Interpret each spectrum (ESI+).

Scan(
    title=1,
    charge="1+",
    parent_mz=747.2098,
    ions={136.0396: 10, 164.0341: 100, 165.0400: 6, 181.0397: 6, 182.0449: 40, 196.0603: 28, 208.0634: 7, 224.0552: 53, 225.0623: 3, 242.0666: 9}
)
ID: [2M+H]+ of C15H19NO10; a weak lead is DIMBOA + O-Hex, COc1ccc2c(c1)OC(OC1OC(CO)C(O)C(O)C1O)C(=O)N2O or something close to it. Another ion of the same compound would help confirm this. (p = 0.69). Observed at 56 s.

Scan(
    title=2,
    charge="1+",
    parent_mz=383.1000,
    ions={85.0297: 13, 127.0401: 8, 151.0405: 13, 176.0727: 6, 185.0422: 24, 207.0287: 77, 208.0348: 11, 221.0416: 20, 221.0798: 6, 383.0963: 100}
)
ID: Fragments with one fitting formula: 127.0401 C6H7O3+. Formula: undetermined. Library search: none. Observed at 63 s.

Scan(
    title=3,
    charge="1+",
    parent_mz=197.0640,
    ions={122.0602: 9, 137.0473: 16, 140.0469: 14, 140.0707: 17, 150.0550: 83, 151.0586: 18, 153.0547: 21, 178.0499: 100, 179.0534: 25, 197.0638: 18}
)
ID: Tentatively 2-Hydroxy-7-methoxy-2H-1,4-benzoxazin-3(4H)-one, COc1ccc2c(c1)OC(O)C(=O)N2 (C9H9NO4, [M+H]+). What was isolated is the M+1 isotope of that ion. (p = 0.51). Observed at 74 s.

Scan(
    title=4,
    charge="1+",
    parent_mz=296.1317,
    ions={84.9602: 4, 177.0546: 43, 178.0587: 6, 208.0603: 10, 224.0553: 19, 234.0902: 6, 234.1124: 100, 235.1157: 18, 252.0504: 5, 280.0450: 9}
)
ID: Formula candidates: C15H22NO3S+ (44% of fragment height). If right, neutral C15H21NO3S, [M+H]+. Assuming C15H22NO3S+: peaks explained: 234.1124 C13H16NO3+, 177.0546 C10H9O3+. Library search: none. Observed at 82 s.

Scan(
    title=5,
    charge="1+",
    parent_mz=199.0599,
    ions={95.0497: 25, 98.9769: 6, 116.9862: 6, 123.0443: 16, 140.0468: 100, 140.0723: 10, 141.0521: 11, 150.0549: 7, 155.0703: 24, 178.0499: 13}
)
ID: Precursor loses CO2 to 155.0703. Fragments: 155.0703 C8H11O3+, 95.0497 C6H7O+. [M+H]+ of C9H10O5; a weak lead is Syringic acid, COc1cc(C(=O)O)cc(OC)c1O or something close to it. Likely class: Benzene and substituted derivatives. (p = 0.52). Observed at 87 s.
Chance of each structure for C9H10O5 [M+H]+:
Syringic acid, COc1cc(C(=O)O)cc(OC)c1O, p=40%
3-Hydroxy-4,5-dimethoxybenzoic acid, COc1cc(C(=O)O)cc(O)c1OC, p=18%
none of these, p=42%

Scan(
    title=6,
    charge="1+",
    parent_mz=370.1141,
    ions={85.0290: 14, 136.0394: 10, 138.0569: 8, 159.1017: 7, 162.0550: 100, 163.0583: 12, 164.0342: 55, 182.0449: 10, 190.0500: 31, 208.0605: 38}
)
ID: C16H20NO9+; most likely C16H19NO9 as [M+H]+. No structure assigned. This scan alone may not settle the call. (p = 0.82). Observed at 94 s.
Chance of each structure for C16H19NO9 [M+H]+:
7-hydroxy-2-oxindole-3-acetic acid beta-glucoside, O=C(O)CC1C(=O)Nc2c(OC3OC(CO)C(O)C(O)C3O)cccc21, p=12%
none of these, p=88%

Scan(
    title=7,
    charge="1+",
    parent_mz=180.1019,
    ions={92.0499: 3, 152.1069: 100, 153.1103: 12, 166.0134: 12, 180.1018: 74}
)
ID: Precursor loses CO to 152.1069. Tentatively fusaric acid, CCCCc1ccc(C(=O)O)nc1 (C10H13NO2, [M+H]+). Likely class: Pyridines and derivatives. (p = 0.66). Observed at 124 s.
Chance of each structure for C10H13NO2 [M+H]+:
fusaric acid, CCCCc1ccc(C(=O)O)nc1, p=66%
4-methyl-5-propan-2-ylpyridine-2-carboxylic acid, Cc1cc(C(=O)O)ncc1C(C)C, p=9%
none of these, p=25%

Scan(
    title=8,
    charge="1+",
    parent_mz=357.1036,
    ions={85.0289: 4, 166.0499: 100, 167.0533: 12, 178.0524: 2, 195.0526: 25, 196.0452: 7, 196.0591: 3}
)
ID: Precursor loses C6H10O5 to 195.0526. Formula candidates: C13H17N4O8+ (100% of fragment height). If right, neutral C13H16N4O8, [M+H]+. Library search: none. Observed at 145 s.

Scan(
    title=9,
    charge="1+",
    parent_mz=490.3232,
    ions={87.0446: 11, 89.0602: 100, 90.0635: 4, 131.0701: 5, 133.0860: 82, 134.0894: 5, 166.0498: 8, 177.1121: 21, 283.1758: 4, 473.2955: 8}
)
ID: Fragments: 133.0860 C6H13O3+, 89.0602 C4H9O2+. Tentatively COCCOCCOCCOCCOCCOCCOCCOCCOCCOCCO (C21H44O11, [M+NH4]+). Likely class: Organooxygen compounds. (p = 0.70). Observed at 147 s.
Chance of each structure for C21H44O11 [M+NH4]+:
COCCOCCOCCOCCOCCOCCOCCOCCOCCOCCO, p=70%
none of these, p=30%

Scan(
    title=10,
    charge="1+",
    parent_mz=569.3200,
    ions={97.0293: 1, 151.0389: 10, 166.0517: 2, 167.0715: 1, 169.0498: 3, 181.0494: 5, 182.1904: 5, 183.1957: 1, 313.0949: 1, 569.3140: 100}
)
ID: Fragments with one fitting formula: 167.0715 C9H11O3+, 97.0293 C5H5O2+. Formula: undetermined. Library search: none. Observed at 147 s.

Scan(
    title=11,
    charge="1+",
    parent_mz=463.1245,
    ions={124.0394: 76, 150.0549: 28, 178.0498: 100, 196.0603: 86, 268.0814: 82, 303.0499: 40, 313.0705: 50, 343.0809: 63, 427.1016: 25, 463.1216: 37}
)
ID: Formula: undetermined. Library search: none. Observed at 157 s.

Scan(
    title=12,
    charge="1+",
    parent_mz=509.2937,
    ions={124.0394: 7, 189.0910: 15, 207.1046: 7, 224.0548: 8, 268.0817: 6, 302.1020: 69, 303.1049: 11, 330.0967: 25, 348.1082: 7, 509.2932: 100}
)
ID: Ion formula C22H46NaO11+; adduct and structure open. Another ion of the same compound would help confirm this. Observed at 158 s.

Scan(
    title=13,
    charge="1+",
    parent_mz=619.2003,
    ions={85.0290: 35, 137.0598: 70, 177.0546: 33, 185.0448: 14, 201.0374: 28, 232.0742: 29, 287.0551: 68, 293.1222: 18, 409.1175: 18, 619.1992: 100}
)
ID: Ion formula probably C28H36NaO14+. (p = 0.89). Observed at 160 s.

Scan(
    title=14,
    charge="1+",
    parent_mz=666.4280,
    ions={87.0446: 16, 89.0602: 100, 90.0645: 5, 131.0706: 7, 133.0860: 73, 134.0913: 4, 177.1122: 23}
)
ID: C29H64NO15+; most likely C29H60O15 as [M+NH4]+. No structure assigned. Likely class: Organooxygen compounds. (p = 0.83). Observed at 163 s.
Chance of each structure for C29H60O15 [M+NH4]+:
COCCOCCOCCOCCOCCOCCOCCOCCOCCOCCOCCOCCOCCOCCO, p=16%
OCCOCCOCCOCCOCCOCCOCCCOCCOCCOCCOCCOCCOCCOCCO (in silico), p=6%
none of these, p=78%

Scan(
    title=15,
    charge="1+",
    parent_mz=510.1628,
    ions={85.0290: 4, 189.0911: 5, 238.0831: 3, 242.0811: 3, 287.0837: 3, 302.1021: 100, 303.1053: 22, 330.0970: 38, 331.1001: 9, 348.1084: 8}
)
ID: Peaks explained: 330.0970 C17H16NO6+, 302.1021 C16H16NO5+. C23H28NO12+; most likely C23H27NO12 as [M+H]+. No structure assigned. (p = 0.70). Observed at 164 s.

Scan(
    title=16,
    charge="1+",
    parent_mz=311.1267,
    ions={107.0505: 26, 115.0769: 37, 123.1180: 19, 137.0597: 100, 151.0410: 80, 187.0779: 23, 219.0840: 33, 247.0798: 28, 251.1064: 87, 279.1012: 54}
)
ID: Precursor loses CH4O to 279.1012, C2H4O2 to 251.1064. Formula: undetermined. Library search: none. Observed at 184 s.

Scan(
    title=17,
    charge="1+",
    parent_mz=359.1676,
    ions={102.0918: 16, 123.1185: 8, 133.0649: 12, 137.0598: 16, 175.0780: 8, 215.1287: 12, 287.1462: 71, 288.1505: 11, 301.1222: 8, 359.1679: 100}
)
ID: Fragments with one fitting formula: 102.0918 C5H12NO+. Formula: undetermined. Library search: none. Observed at 186 s.

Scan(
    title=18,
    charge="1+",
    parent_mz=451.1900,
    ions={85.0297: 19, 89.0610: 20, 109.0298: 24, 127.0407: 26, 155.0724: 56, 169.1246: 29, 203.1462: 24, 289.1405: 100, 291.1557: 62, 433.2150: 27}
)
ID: Formula: undetermined. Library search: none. Observed at 186 s.

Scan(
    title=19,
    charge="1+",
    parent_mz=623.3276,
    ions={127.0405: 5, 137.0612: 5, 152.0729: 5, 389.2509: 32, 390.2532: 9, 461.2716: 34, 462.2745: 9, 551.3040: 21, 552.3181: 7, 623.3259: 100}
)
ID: Formula: undetermined. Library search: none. Observed at 188 s.

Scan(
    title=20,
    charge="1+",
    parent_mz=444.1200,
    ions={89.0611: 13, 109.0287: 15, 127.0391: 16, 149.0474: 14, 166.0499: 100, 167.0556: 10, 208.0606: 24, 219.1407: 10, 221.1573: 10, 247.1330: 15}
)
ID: Fragments with one fitting formula: 109.0287 C6H5O2+. Formula: undetermined. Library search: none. Observed at 190 s.

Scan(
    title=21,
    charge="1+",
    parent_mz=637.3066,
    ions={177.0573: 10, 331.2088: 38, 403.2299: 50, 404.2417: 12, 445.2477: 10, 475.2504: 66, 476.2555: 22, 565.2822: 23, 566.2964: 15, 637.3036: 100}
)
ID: Formula: undetermined. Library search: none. Observed at 190 s.

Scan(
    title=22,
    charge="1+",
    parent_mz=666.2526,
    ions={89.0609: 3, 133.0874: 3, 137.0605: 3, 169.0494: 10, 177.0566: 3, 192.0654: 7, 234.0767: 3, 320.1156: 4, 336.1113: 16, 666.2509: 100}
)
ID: Fragments with one fitting formula: 137.0605 C8H9O2+. Formula: undetermined. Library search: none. Observed at 192 s.

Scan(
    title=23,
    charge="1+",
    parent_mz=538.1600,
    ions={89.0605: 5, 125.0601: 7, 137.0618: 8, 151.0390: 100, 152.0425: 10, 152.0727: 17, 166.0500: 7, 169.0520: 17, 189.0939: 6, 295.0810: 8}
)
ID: Fragments with one fitting formula: 125.0601 C7H9O2+, 89.0605 C4H9O2+. Formula: undetermined. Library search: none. Observed at 196 s.

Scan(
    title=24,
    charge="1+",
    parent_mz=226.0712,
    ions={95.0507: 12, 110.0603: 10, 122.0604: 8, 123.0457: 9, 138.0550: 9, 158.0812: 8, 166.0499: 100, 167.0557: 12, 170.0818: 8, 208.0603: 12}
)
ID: Precursor loses H2O to 208.0603, C2H4O2 to 166.0499. Assigned ions: 208.0603 C10H10NO4+, 166.0499 C8H8NO3+, 138.0550 C7H8NO2+, 110.0603 C6H8NO+. Tentatively HDMBOA, COc1ccc2c(c1)OC(O)C(=O)N2OC (C10H11NO5, [M+H]+). (p = 0.63). Observed at 198 s.
Chance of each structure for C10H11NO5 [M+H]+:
HDMBOA, COc1ccc2c(c1)OC(O)C(=O)N2OC, p=63%
4-hydroxy-2,7-dimethoxy-1,4-benzoxazin-3-one, COc1ccc2c(c1)OC(OC)C(=O)N2O, p=4%
COC(=O)C(=O)Nc1cc(OC)ccc1O (in silico), p=3%
none of these, p=30%

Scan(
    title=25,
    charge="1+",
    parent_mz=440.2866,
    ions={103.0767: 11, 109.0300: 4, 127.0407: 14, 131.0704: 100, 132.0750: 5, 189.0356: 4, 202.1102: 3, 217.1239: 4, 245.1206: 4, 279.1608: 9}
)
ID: Formula: undetermined. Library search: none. Observed at 199 s.

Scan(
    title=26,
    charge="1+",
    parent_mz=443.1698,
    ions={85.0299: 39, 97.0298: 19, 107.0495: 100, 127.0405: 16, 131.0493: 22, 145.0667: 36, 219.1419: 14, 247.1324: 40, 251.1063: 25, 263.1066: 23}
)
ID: Precursor loses C6H12O6 to 263.1066. Fragments with one fitting formula: 107.0495 C7H7O+. Formula: undetermined. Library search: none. Observed at 200 s.

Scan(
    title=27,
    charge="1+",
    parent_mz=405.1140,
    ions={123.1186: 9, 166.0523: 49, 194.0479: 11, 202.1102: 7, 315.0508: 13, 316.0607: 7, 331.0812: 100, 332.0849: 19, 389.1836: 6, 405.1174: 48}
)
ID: Formula: undetermined. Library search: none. Observed at 207 s.

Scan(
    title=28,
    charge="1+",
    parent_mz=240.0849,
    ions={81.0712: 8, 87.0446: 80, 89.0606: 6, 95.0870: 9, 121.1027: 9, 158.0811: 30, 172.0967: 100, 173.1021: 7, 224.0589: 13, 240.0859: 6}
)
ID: C9H15NNaO5+; most likely C9H15NO5 as [M+Na]+. No structure assigned. Likely class: Carboxylic acids and derivatives. Another ion of the same compound would help confirm this. (p = 0.88). Observed at 210 s.

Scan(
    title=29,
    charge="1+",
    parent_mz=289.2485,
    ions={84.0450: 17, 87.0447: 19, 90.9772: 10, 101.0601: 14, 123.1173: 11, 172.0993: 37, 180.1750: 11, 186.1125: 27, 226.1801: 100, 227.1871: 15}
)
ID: Ion formula probably C15H33N2O3+. (p = 0.63). Observed at 226 s.

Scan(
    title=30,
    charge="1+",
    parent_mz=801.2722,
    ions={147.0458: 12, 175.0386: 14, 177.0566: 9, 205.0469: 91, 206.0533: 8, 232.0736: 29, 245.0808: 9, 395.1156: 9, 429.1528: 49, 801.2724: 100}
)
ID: Ion formula probably C41H46NaO15+. (p = 0.65). Observed at 236 s.

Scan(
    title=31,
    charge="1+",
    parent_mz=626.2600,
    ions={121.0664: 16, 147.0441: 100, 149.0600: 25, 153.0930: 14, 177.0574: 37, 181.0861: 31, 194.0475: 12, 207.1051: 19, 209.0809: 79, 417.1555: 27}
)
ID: Ion formula probably C33H40NO11+. (p = 0.75). Observed at 247 s.

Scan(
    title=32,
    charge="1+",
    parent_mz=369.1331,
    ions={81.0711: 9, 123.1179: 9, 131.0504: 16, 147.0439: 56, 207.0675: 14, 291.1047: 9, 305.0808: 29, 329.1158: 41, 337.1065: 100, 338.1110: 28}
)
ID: Main product ions: 337.1065 C20H17O5+, 147.0439 C9H7O2+. Ion formula probably C21H21O6+. (p = 0.81). Observed at 275 s.

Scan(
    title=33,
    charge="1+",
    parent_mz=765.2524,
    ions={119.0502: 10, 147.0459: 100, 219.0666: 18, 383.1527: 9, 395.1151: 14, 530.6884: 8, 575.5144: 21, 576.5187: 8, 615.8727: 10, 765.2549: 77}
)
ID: Ion formula probably C41H42NaO13+. Another ion of the same compound would help confirm this. Much of the strong signal is not assigned to this ion. Observed at 280 s.

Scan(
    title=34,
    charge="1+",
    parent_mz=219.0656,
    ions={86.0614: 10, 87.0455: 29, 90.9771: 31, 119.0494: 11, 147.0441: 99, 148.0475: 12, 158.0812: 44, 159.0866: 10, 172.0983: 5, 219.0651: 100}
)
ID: Ion formula probably C12H11O4+. Observed at 280 s.

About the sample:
Sample origin: Zea mays
Mass spectrometer: Q-Exactive
Study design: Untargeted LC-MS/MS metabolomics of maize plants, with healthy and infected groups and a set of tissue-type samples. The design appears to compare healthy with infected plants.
Method: Q-Exactive LC-MS/MS
Health: infected
Dataset: 3D-Maize I
